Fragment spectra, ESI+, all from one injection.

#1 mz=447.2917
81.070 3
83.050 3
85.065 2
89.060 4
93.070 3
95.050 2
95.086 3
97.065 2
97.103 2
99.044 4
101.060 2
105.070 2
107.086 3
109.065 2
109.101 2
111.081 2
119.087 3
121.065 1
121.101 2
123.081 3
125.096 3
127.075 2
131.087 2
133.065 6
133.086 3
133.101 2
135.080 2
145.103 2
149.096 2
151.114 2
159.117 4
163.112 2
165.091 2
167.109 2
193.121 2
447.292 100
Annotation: Tentatively PPG (7), CC(O)COC(C)COC(C)COC(C)COC(C)COC(C)COC(C)CO or a related isomer (C21H44O8, [M+Na]+). Another ion of the same compound would help confirm this. Elutes at 248 s.
Fragment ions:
447.292 precursor
165.091 C10H13O2+
163.112 C11H15O+
159.117 C12H15+
149.096 C10H13O+
135.080 C9H11O+
133.065 C9H9O+
127.075 C7H11O2+
125.096 C8H13O+
123.081 C8H11O+
121.101 C9H13+
121.065 C8H9O+
111.081 C7H11O+
109.101 C8H13+
109.065 C7H9O+
107.086 C8H11+
105.070 C8H9+
101.060 C5H9O2+
99.044 C5H7O2+
97.065 C6H9O+
95.086 C7H11+
95.050 C6H7O+
93.070 C7H9+
89.060 C4H9O2+
85.065 C5H9O+
83.050 C5H7O+
81.070 C6H9+

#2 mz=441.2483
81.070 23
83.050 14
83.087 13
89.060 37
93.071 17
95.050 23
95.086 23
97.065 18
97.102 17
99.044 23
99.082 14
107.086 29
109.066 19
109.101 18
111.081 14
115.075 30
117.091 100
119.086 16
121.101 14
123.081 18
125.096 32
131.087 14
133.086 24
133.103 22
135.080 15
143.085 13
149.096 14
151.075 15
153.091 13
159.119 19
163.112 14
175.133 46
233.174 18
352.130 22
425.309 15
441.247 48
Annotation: Formula candidates: C23H37O8+ 0.64. Assuming C23H37O8+: fragments: 233.174 C12H25O4+, 175.133 C9H19O3+, 163.112 C11H15O+, 153.091 C9H13O2+, 151.075 C9H11O2+, 149.096 C10H13O+, 143.085 C11H11+, 135.080 C9H11O+, 125.096 C8H13O+, 123.081 C8H11O+, 121.101 C9H13+, 119.086 C9H11+, 117.091 C6H13O2+, 115.075 C6H11O2+, 111.081 C7H11O+, 109.101 C8H13+, 107.086 C8H11+, 99.044 C5H7O2+, 97.102 C7H13+, 97.065 C6H9O+, 95.086 C7H11+, 95.050 C6H7O+, 89.060 C4H9O2+, 83.050 C5H7O+, 81.070 C6H9+. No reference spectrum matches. Elutes at 248 s.

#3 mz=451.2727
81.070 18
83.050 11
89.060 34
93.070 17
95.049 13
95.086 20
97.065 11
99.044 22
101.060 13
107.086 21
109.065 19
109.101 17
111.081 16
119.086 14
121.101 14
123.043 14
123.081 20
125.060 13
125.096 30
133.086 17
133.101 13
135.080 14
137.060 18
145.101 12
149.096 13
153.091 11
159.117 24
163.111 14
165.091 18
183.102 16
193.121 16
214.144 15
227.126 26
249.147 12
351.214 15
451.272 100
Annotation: Tentative composition C21H40NO9+. What was isolated is the M+1 isotope of that ion. Elutes at 249 s.

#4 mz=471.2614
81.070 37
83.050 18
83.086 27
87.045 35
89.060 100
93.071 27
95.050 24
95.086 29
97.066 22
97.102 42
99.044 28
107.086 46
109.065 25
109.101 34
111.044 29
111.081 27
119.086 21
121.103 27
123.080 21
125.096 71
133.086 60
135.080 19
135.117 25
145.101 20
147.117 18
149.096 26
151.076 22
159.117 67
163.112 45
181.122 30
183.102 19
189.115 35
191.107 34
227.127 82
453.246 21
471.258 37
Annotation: Small ions: 163.112 C11H15O+, 159.117 C12H15+, 151.076 C9H11O2+, 149.096 C10H13O+, 147.117 C11H15+, 145.101 C11H13+, 135.117 C10H15+, 135.080 C9H11O+, 125.096 C8H13O+, 123.080 C8H11O+, 119.086 C9H11+, 111.081 C7H11O+, 111.044 C6H7O2+, 109.101 C8H13+, 109.065 C7H9O+, 107.086 C8H11+, 99.044 C5H7O2+, 97.102 C7H13+, 95.086 C7H11+, 95.050 C6H7O+, 89.060 C4H9O2+, 87.045 C4H7O2+, 83.086 C6H11+, 83.050 C5H7O+, 81.070 C6H9+. Possible markers: 89.060 (polyethylene glycol unit). No formula scored well. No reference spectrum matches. Elutes at 249 s.

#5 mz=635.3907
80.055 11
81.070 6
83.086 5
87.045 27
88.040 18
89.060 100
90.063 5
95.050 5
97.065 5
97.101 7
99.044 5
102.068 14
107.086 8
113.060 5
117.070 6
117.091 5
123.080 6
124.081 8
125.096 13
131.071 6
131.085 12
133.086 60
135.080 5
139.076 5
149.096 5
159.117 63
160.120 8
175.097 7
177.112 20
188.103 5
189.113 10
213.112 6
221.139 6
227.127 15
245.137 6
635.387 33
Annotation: Small ions: 159.117 C12H15+, 135.080 C9H11O+, 131.085 C10H11+, 131.071 C6H11O3+, 125.096 C8H13O+, 123.080 C8H11O+, 117.070 C9H9+, 113.060 C6H9O2+, 107.086 C8H11+, 97.101 C7H13+, 95.050 C6H7O+, 89.060 C4H9O2+, 88.040 C3H6NO2+, 87.045 C4H7O2+, 81.070 C6H9+. Possible markers: 89.060 (polyethylene glycol unit). Formula candidates: C34H55N2O9+ 0.11. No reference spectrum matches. Elutes at 250 s.

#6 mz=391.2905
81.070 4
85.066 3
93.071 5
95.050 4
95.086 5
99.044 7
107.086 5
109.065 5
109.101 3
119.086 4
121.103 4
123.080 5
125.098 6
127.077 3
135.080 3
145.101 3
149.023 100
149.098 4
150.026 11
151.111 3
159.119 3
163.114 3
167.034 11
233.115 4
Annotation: Small ions: 107.086 C8H11+, 99.044 C5H7O2+. No formula scored well. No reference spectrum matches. Elutes at 250 s.

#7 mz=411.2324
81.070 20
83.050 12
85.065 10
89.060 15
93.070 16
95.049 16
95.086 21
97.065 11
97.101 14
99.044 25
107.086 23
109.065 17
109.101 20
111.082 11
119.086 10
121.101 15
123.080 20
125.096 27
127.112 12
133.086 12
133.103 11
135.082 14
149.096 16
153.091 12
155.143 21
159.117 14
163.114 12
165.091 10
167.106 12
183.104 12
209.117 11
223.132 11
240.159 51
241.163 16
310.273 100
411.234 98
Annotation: Small ions: 165.091 C10H13O2+, 159.117 C12H15+, 155.143 C10H19O+, 149.096 C10H13O+, 127.112 C8H15O+, 125.096 C8H13O+, 123.080 C8H11O+, 121.101 C9H13+, 119.086 C9H11+, 109.101 C8H13+, 109.065 C7H9O+, 107.086 C8H11+, 99.044 C5H7O2+, 97.101 C7H13+, 97.065 C6H9O+, 95.086 C7H11+, 95.049 C6H7O+, 93.070 C7H9+, 89.060 C4H9O2+, 85.065 C5H9O+, 83.050 C5H7O+, 81.070 C6H9+. Possible markers: 89.060 (polyethylene glycol unit). No formula scored well. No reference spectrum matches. Elutes at 250 s.

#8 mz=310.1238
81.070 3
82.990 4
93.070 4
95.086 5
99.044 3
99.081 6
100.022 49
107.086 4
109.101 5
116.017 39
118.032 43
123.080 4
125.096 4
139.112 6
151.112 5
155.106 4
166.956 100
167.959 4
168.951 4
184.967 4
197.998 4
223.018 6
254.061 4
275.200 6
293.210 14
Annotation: Small ions: 99.081 C6H11O+. No formula scored well. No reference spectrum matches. Elutes at 250 s.

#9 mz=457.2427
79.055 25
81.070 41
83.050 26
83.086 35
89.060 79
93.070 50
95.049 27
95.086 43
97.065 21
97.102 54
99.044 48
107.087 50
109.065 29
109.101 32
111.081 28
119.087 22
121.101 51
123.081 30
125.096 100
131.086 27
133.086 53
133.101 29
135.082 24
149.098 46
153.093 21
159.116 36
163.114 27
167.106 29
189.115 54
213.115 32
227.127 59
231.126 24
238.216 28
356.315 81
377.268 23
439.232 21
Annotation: Losses from the precursor: H2O to 439.232. Small ions: 159.116 C12H15+, 131.086 C10H11+, 125.096 C8H13O+, 123.081 C8H11O+, 121.101 C9H13+, 111.081 C7H11O+, 109.101 C8H13+, 109.065 C7H9O+, 99.044 C5H7O2+, 97.102 C7H13+, 97.065 C6H9O+, 95.086 C7H11+, 95.049 C6H7O+, 93.070 C7H9+, 89.060 C4H9O2+, 83.086 C6H11+, 83.050 C5H7O+, 81.070 C6H9+, 79.055 C6H7+. Possible markers: 89.060 (polyethylene glycol unit). No formula scored well. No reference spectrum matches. Elutes at 251 s.

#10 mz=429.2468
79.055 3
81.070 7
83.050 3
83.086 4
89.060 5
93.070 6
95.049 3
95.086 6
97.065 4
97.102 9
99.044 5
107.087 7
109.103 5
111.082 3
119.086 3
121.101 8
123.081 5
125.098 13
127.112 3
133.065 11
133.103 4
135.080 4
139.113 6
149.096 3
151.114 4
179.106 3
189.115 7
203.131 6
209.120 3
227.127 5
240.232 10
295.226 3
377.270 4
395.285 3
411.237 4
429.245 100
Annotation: Losses from the precursor: H2O to 411.237. Small ions: 149.096 C10H13O+, 135.080 C9H11O+, 127.112 C8H15O+, 123.081 C8H11O+, 121.101 C9H13+, 119.086 C9H11+, 99.044 C5H7O2+, 97.102 C7H13+, 97.065 C6H9O+, 95.086 C7H11+, 95.049 C6H7O+, 93.070 C7H9+, 89.060 C4H9O2+, 83.086 C6H11+, 81.070 C6H9+, 79.055 C6H7+. Possible markers: 89.060 (polyethylene glycol unit). No formula scored well. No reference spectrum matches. Elutes at 252 s.

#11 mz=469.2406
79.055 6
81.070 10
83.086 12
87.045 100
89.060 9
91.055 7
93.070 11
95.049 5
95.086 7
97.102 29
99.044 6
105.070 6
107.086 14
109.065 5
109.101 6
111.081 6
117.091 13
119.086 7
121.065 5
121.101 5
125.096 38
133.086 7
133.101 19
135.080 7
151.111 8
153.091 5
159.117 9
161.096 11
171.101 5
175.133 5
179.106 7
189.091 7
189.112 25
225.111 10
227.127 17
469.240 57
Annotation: Tentative composition C22H38NaO9+. Elutes at 252 s.
Fragment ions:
469.240 precursor
227.127 C12H19O4+
189.112 C9H17O4+
189.091 C12H13O2+
179.106 C11H15O2+
175.133 C9H19O3+
171.101 C9H15O3+
161.096 C11H13O+
159.117 C12H15+
153.091 C9H13O2+
151.111 C10H15O+
135.080 C9H11O+
125.096 C8H13O+
121.101 C9H13+
121.065 C8H9O+
119.086 C9H11+
117.091 C6H13O2+
111.081 C7H11O+
109.101 C8H13+
109.065 C7H9O+
107.086 C8H11+
105.070 C8H9+
99.044 C5H7O2+
97.102 C7H13+
95.086 C7H11+
95.049 C6H7O+
93.070 C7H9+
91.055 C7H7+
89.060 C4H9O2+
87.045 C4H7O2+
83.086 C6H11+
81.070 C6H9+
79.055 C6H7+

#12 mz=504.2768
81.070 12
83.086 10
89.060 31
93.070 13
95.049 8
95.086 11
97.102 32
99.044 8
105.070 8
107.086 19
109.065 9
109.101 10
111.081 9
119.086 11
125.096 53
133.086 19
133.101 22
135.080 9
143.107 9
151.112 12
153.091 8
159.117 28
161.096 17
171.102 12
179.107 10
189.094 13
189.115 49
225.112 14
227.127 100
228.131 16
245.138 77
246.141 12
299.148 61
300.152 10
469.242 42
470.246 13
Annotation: Small ions: 171.102 C9H15O3+, 159.117 C12H15+, 151.112 C10H15O+, 143.107 C8H15O2+, 135.080 C9H11O+, 125.096 C8H13O+, 119.086 C9H11+, 111.081 C7H11O+, 109.101 C8H13+, 109.065 C7H9O+, 107.086 C8H11+, 105.070 C8H9+, 99.044 C5H7O2+, 97.102 C7H13+, 95.086 C7H11+, 95.049 C6H7O+, 93.070 C7H9+, 89.060 C4H9O2+, 83.086 C6H11+, 81.070 C6H9+. Possible markers: 89.060 (polyethylene glycol unit). No formula scored well. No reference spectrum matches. Elutes at 252 s.

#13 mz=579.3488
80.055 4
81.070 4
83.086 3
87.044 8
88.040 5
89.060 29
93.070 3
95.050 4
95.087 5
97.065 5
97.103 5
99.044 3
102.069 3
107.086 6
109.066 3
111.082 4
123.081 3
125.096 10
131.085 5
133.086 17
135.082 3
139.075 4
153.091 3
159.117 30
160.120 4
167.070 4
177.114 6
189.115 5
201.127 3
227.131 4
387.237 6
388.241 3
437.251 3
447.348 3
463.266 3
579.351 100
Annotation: Tentative composition C27H56KO10+. Another ion of the same compound would help confirm this. Elutes at 254 s.
Fragment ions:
579.351 precursor
463.266 C21H44KO8+
201.127 C14H17O+
167.070 C9H11O3+
159.117 C12H15+
153.091 C9H13O2+
139.075 C8H11O2+
131.085 C10H11+
125.096 C8H13O+
123.081 C8H11O+
107.086 C8H11+
99.044 C5H7O2+
97.065 C6H9O+
95.050 C6H7O+
93.070 C7H9+
89.060 C4H9O2+
87.044 C4H7O2+
83.086 C6H11+
81.070 C6H9+

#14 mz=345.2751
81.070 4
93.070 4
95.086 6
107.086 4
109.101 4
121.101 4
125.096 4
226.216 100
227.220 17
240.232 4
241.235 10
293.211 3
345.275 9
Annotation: Small ions: 95.086 C7H11+. Formula candidates: C18H37N2O4+ 0.14. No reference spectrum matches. Elutes at 254 s.

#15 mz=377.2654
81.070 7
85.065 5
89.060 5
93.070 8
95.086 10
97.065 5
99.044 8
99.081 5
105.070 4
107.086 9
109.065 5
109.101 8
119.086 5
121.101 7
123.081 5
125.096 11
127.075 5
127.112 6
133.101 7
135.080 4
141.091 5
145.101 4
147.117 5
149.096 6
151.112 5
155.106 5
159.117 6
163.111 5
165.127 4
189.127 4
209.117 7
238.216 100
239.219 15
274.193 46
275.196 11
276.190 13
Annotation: Small ions: 159.117 C12H15+, 155.106 C9H15O2+, 149.096 C10H13O+, 147.117 C11H15+, 127.112 C8H15O+, 125.096 C8H13O+, 123.081 C8H11O+, 121.101 C9H13+, 109.101 C8H13+, 109.065 C7H9O+, 107.086 C8H11+, 99.044 C5H7O2+, 95.086 C7H11+, 93.070 C7H9+, 81.070 C6H9+. No formula scored well. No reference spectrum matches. Elutes at 255 s.

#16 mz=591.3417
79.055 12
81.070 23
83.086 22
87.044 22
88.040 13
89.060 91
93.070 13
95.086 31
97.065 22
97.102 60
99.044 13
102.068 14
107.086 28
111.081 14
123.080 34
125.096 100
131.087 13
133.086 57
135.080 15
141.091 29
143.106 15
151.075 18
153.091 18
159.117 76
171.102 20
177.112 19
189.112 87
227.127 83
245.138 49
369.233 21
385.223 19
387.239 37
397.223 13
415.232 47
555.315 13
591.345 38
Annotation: Small ions: 171.102 C9H15O3+, 159.117 C12H15+, 143.106 C8H15O2+, 141.091 C8H13O2+, 135.080 C9H11O+, 125.096 C8H13O+, 123.080 C8H11O+, 111.081 C7H11O+, 107.086 C8H11+, 99.044 C5H7O2+, 97.102 C7H13+, 97.065 C6H9O+, 95.086 C7H11+, 93.070 C7H9+, 89.060 C4H9O2+, 88.040 C3H6NO2+, 87.044 C4H7O2+, 83.086 C6H11+, 81.070 C6H9+. Possible markers: 89.060 (polyethylene glycol unit). No formula scored well. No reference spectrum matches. Elutes at 256 s.

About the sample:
Source given for the study: drinking fountain
Mass spectrometer: Q Exactive
Preparation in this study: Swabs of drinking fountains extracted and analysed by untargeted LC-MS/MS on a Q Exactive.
Setting: public drinking fountain
Material: drinking fountain swab
Dataset: Wide MS Course Human Habitat Group 5
